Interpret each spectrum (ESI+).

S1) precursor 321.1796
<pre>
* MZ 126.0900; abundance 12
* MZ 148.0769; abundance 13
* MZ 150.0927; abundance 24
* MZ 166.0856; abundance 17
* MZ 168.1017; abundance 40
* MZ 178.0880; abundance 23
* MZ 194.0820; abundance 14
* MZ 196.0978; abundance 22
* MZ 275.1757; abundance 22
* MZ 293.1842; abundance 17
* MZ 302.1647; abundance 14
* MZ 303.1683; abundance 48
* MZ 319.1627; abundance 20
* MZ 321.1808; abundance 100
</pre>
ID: Best ion formula, uncertain: C17H25N2O4+. A better scan would help confirm this. RT 3.7 min.

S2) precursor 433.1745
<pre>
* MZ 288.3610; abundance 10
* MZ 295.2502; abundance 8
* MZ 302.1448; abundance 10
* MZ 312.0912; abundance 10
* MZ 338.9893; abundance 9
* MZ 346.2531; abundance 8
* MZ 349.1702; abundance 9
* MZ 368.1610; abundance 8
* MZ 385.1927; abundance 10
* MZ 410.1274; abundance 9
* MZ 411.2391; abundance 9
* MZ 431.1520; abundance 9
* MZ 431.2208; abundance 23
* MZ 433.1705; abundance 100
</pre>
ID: Composition C23H26N2NaO5+; not identified further. This ion alone may not settle the call. RT 3.8 min.

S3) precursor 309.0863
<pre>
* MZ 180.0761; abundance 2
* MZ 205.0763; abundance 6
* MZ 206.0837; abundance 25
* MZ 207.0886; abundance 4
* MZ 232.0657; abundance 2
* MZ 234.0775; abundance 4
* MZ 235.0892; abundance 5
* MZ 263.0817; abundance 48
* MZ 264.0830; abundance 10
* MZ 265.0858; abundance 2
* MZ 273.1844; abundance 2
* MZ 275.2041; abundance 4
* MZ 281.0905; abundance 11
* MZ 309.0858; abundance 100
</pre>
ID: [M+H]+ of C17H12N2O4, probably Flazin, O=C(O)c1cc2c([nH]c3ccccc32)c(-c2ccc(CO)o2)n1. Class: Harmala alkaloids. RT 3.8 min.
Ranked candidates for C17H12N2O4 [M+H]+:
- 0.79 Flazin, O=C(O)c1cc2c([nH]c3ccccc32)c(-c2ccc(CO)o2)n1
- 0.21 none of these
Annotated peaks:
- 309.0858 C17H13N2O4+ precursor
- 281.0905 C16H13N2O3+ loss of CO
- 263.0817 C16H11N2O2+ loss of CH2O2
- 206.0837 C14H10N2+•
- 205.0763 C14H9N2+

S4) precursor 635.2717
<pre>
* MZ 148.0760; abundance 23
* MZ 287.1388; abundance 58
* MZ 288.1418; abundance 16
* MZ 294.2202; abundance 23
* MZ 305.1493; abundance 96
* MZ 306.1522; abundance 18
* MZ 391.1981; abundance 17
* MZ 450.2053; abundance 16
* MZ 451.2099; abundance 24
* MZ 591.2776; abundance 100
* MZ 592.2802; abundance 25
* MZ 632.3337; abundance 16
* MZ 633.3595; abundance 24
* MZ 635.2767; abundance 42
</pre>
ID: C33H39N4O9+; most likely C33H38N4O9 as [M+H]+. No structure assigned. Class: Tetrapyrroles and derivatives. A better scan would help confirm this. RT 3.4 min.
Ranked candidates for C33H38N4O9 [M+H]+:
- 0.10 CCC1=C(C(=O)O)C(=CC2=NC(=Cc3[nH]c(CC4NC(=O)C(C)=C4C(C)O)c(C)c3CCC(=O)O)C(CCC(=O)O)=C2C)NC1=O (in silico)
- 0.90 none of these
Annotated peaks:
- 635.2767 C33H39N4O9+ precursor
- 591.2776 C32H39N4O7+ loss of CO2
- 450.2053 C30H28NO3+
- 305.1493 C16H21N2O4+
- 294.2202 C21H28N+
- 287.1388 C16H19N2O3+
- 148.0760 C9H10NO+

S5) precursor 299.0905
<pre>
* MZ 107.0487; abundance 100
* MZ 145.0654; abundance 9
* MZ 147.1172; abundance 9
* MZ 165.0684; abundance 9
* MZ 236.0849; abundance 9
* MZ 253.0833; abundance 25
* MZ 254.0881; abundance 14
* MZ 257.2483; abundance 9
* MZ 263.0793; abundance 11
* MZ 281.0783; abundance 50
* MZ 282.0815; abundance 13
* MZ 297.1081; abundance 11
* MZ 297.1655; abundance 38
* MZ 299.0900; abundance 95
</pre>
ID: Best ion formula, uncertain: C17H15O5+. RT 3.4 min.

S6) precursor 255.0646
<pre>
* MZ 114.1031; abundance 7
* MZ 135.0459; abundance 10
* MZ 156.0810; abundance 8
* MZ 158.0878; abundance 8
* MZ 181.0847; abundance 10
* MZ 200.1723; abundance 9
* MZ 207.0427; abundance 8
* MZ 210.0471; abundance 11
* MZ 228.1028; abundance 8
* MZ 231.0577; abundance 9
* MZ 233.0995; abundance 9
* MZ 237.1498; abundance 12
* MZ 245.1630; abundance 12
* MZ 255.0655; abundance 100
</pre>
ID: Best ion formula, uncertain: C15H11O4+. A better scan would help confirm this. RT 3.7 min.

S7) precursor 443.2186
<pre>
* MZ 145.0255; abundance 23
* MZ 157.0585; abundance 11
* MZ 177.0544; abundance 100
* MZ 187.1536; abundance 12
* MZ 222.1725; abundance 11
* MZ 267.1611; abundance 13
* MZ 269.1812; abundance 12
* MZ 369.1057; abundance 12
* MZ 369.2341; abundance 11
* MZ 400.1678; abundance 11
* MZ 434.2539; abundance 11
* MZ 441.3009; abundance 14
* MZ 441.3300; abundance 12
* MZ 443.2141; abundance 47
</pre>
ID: Composition C24H31N2O6+; not identified further. A better scan would help confirm this. RT 3.6 min.

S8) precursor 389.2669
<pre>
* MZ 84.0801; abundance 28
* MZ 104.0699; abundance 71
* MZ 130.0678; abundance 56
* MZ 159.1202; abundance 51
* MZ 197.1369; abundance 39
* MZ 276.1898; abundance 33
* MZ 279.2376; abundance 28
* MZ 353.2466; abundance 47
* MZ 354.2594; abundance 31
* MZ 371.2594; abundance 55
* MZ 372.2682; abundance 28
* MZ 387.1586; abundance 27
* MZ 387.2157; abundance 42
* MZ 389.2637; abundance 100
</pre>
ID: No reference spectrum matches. Formula: undetermined. Precursor loses 2 H2O to 353.2466. Low-mass fragments fit 104.0699 C4H10NO2+, 84.0801 C5H10N+. Commonly read as 84.0801 (lysine or pipecolate immonium), though other structures fit. RT 3.7 min.

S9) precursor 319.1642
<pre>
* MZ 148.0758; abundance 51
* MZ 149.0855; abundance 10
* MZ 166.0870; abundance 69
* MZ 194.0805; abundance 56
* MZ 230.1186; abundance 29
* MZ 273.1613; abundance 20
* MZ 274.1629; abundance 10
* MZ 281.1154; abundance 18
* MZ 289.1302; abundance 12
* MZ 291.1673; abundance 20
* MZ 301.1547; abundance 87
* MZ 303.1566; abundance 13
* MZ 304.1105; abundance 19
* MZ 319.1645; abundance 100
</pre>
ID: Best ion formula, uncertain: C17H23N2O4+. RT 3.6 min.

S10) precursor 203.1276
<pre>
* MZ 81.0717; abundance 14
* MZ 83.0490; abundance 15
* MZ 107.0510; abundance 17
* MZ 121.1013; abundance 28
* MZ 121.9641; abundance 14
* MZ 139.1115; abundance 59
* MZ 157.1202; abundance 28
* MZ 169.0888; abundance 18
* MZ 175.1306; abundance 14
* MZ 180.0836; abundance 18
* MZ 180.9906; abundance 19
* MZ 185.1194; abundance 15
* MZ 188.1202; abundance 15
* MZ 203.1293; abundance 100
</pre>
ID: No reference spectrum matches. Formula: undetermined. Precursor loses CH2O2 + H2O to 139.1115. Low-mass fragments fit 139.1115 C9H15O+, 83.0490 C5H7O+. RT 3.8 min.

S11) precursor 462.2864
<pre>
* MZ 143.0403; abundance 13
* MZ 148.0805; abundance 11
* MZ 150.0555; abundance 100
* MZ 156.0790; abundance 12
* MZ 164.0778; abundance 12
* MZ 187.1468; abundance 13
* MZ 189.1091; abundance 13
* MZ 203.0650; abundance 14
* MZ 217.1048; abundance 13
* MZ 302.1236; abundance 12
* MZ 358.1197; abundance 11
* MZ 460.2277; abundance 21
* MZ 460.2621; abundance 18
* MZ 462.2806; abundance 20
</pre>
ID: Best ion formula, uncertain: C27H36N5O2+. Much of the strong signal is not assigned to this ion. RT 3.6 min.

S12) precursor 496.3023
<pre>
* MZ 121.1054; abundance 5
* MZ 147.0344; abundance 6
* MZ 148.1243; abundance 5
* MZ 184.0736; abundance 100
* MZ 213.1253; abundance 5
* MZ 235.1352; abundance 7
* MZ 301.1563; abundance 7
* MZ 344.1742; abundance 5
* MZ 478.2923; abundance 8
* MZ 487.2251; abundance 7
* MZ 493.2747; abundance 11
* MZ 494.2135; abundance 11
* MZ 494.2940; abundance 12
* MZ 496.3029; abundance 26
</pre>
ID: Tentatively the lipid PC 15:0 (C23H46NO8P, [M+H]+). RT 3.9 min.
Annotated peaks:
- 496.3029 C23H47NO8P+ precursor
- 478.2923 C23H45NO7P+ loss of H2O
- 213.1253 C8H22O4P+
- 184.0736 C5H15NO4P+

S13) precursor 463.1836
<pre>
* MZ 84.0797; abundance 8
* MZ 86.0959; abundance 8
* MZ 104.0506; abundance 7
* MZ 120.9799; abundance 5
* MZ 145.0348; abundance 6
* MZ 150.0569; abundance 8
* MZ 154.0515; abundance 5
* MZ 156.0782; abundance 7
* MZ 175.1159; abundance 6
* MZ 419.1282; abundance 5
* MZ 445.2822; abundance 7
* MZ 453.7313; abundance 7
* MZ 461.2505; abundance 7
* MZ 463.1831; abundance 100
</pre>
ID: Composition C24H28N2NaO6+; not identified further. This ion alone may not settle the call. RT 3.7 min.

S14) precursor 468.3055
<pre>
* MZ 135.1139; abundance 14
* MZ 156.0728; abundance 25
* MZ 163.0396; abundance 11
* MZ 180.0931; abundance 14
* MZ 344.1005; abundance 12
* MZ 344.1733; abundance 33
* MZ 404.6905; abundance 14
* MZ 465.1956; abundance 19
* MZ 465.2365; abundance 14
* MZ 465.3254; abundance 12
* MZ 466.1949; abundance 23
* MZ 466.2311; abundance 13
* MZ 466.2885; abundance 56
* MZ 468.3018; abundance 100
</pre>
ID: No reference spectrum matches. Formula: undetermined. RT 3.7 min.

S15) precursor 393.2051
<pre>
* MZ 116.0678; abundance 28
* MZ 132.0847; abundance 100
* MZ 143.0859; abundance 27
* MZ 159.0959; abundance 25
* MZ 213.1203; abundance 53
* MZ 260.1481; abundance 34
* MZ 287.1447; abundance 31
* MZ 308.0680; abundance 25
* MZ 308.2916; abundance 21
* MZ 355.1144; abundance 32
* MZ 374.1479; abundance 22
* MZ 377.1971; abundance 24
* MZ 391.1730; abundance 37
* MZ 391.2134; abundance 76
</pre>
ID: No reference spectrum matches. Formula: undetermined. Low-mass fragments fit 143.0859 C11H11+. RT 3.6 min.

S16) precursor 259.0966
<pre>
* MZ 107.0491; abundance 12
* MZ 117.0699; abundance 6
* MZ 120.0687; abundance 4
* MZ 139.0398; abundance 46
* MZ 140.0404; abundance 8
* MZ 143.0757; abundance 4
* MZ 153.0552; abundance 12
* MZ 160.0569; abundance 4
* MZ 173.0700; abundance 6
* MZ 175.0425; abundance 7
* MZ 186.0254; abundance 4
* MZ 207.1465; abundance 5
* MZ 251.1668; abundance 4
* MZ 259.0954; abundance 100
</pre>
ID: Best ion formula, uncertain: C15H15O4+. A better scan would help confirm this. RT 3.5 min.

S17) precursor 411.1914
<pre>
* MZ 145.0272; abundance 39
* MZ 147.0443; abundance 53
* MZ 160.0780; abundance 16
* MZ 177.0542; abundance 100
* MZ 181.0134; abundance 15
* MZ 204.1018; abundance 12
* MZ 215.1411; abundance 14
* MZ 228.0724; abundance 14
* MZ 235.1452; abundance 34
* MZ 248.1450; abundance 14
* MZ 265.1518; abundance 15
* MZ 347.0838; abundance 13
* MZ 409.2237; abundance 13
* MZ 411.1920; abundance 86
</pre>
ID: C23H27N2O5+; most likely C23H26N2O5 as [M+H]+. No structure assigned. RT 3.8 min.
Ranked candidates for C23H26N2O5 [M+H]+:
- 0.38 COc1cc(C=CC(=O)NCCCCNC(=O)C=Cc2ccc(O)cc2)ccc1O
- 0.62 none of these
Annotated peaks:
- 411.1920 C23H27N2O5+ precursor
- 204.1018 C12H14NO2+
- 181.0134 C8H5O5+
- 177.0542 C10H9O3+
- 147.0443 C9H7O2+
- 145.0272 C9H5O2+

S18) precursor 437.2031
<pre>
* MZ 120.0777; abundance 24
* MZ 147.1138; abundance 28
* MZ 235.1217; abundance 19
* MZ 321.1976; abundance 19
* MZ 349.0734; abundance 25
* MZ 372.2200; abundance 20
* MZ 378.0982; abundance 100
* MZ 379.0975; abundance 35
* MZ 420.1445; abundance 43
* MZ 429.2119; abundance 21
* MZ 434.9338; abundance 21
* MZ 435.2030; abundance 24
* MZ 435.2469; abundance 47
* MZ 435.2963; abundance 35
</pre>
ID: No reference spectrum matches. Formula: undetermined. RT 3.4 min.

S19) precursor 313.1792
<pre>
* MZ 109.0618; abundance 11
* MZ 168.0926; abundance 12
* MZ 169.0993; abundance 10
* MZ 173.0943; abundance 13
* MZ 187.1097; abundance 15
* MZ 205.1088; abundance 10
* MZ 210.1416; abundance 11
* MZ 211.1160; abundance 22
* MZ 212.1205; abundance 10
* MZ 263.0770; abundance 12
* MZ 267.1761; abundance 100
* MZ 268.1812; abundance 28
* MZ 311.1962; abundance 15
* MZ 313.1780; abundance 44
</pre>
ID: Best ion formula, uncertain: C20H25O3+. RT 4.0 min.

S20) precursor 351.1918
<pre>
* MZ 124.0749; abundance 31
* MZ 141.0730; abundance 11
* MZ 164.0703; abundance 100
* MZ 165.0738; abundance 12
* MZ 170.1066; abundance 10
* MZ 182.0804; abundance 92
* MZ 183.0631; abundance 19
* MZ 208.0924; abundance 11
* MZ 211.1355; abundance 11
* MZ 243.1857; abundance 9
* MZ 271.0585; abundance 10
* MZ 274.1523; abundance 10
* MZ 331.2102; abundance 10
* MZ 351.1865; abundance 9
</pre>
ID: Best ion formula, uncertain: C18H27N2O5+. RT 3.5 min.
Annotated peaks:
- 243.1857 C16H23N2+
- 211.1355 C15H17N+•
- 182.0804 C9H12NO3+
- 164.0703 C9H10NO2+
- 124.0749 C7H10NO+

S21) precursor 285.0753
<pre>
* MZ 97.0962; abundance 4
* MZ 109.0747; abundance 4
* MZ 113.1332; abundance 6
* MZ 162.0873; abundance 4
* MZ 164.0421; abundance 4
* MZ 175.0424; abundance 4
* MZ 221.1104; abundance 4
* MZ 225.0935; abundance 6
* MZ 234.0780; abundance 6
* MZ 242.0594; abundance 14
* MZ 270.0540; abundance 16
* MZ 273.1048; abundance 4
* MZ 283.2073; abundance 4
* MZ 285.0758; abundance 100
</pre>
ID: Best ion formula, uncertain: C16H13O5+. RT 3.8 min.

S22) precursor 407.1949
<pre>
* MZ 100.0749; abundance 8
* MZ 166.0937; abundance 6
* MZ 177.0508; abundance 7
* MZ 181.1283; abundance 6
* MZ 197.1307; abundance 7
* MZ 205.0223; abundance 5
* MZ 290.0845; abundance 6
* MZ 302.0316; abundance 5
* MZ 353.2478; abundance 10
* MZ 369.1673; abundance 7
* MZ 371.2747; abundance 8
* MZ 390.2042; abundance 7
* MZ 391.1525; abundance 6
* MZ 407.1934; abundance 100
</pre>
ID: Best ion formula, uncertain: C22H28N2NaO4+. This ion alone may not settle the call. RT 3.6 min.

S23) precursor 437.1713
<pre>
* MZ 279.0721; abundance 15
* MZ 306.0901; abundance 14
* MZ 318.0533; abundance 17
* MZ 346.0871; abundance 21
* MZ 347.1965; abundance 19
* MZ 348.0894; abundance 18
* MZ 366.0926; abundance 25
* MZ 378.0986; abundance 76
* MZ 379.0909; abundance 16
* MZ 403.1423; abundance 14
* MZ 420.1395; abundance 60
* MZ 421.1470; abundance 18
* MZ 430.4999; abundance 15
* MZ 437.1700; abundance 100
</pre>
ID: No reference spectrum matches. Formula: undetermined. Precursor loses C3H9N to 378.0986. RT 3.4 min.

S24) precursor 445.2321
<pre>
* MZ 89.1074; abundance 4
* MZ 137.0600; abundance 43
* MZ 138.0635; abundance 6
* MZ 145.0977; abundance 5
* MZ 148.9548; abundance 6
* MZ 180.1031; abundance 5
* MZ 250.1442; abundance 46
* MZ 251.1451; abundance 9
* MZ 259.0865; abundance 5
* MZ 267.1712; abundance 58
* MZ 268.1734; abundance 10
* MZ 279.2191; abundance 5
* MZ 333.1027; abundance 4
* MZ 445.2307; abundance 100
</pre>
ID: C24H33N2O6+; most likely C24H32N2O6 as [M+H]+. No structure assigned. RT 3.4 min.

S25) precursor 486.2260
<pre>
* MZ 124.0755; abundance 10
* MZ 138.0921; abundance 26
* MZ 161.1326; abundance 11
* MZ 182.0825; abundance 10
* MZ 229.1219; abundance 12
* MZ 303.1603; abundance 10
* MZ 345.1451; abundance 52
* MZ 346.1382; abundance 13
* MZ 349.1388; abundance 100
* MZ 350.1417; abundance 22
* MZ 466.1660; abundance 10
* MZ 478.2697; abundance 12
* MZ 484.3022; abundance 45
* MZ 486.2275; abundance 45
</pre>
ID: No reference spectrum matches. Formula: undetermined. Low-mass fragments fit 161.1326 C12H17+, 124.0755 C7H10NO+. RT 3.7 min.

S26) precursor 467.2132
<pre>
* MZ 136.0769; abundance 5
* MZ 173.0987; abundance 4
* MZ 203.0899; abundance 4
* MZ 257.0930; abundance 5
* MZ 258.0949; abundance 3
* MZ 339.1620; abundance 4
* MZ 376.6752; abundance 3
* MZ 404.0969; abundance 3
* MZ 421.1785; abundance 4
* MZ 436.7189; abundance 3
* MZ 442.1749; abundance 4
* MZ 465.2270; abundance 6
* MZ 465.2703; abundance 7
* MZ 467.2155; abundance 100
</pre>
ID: Best ion formula, uncertain: C24H32N2NaO6+. This ion alone may not settle the call. RT 3.4 min.

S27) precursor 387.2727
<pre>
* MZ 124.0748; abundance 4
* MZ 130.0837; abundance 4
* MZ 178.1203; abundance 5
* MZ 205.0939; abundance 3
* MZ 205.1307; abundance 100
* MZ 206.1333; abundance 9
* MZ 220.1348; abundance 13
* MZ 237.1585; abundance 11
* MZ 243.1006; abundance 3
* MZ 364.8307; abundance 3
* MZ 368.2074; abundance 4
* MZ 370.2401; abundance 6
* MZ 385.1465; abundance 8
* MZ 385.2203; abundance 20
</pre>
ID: Composition C20H36N4NaO2+; not identified further. A better scan would help confirm this. RT 3.4 min.
Annotated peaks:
- 237.1585 C13H21N2O2+
- 205.1307 C10H18N2NaO+
- 178.1203 C9H17NNaO+

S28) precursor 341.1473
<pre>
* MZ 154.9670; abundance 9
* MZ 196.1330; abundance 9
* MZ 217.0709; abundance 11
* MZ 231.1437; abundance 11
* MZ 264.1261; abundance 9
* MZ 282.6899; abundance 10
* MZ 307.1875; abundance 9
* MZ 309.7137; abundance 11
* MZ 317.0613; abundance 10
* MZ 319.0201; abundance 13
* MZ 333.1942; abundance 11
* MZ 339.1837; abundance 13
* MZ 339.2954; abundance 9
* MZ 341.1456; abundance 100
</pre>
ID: Composition C17H22N2NaO4+; not identified further. This ion alone may not settle the call. RT 3.5 min.

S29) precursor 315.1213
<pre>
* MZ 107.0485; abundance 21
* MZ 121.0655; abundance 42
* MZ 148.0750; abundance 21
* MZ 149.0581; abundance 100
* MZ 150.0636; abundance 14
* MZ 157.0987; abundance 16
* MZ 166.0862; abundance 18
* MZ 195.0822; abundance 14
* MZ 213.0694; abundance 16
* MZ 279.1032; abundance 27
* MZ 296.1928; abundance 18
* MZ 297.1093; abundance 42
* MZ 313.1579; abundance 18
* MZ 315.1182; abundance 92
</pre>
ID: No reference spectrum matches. Formula: undetermined. Precursor loses H2O to 297.1093. RT 3.5 min.

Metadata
Organism: Mus musculus
Instrument: maXis
Time: 2-3 months
Antibiotics: none
Treatment: normal chow diet
Extract: ethanol-water (9:1)
Method: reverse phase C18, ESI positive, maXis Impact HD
Strain: FVB
Health: TGFbrko
Material: feces
Project: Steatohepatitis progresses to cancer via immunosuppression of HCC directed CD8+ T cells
